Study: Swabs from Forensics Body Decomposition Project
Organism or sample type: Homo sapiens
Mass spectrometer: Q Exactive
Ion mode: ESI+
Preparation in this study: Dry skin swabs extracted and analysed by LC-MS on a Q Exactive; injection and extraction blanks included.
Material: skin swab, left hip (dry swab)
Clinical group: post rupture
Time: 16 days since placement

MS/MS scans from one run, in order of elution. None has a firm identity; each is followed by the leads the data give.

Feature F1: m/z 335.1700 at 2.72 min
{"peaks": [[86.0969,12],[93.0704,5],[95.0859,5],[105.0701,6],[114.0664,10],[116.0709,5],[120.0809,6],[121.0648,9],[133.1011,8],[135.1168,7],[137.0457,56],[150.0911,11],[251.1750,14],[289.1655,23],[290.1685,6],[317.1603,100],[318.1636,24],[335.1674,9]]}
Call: Ranked ion formulas (unconfirmed): C16H23N4O4+ (89% of fragment height). Top candidate: [M+H]+ of C16H22N4O4. If C16H23N4O4+: fragment formulas: 317.1603 C16H21N4O3+, 289.1655 C15H21N4O2+, 251.1750 C14H23N2O2+, 150.0911 C9H12NO+, 137.0457 C5H5N4O+, 135.1168 C10H15+, 133.1011 C10H13+, 121.0648 C8H9O+, 120.0809 C8H10N+, 116.0709 C5H10NO2+, 114.0664 C4H8N3O+, 105.0701 C8H9+, 95.0859 C7H11+, 93.0704 C7H9+, 86.0969 C5H12N+. Neutral losses: H2O to 317.1603, CH2O2 to 289.1655.

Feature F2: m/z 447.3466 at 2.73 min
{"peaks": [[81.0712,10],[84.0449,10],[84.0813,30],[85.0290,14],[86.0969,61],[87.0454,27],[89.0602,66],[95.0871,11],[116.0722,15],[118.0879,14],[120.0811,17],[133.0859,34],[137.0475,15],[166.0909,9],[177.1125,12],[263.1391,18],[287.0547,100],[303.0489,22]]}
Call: Low-mass fragments fit 120.0811 C8H10N+, 89.0602 C4H9O2+, 86.0969 C5H12N+, 85.0290 C4H5O2+, 84.0813 C5H10N+, 84.0449 C4H6NO+.

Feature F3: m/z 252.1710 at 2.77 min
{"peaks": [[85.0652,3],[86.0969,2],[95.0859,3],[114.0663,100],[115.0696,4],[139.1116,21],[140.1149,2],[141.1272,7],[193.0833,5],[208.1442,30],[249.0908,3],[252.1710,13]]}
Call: Ranked ion formulas (unconfirmed): C13H22N3O2+ (81% of fragment height).
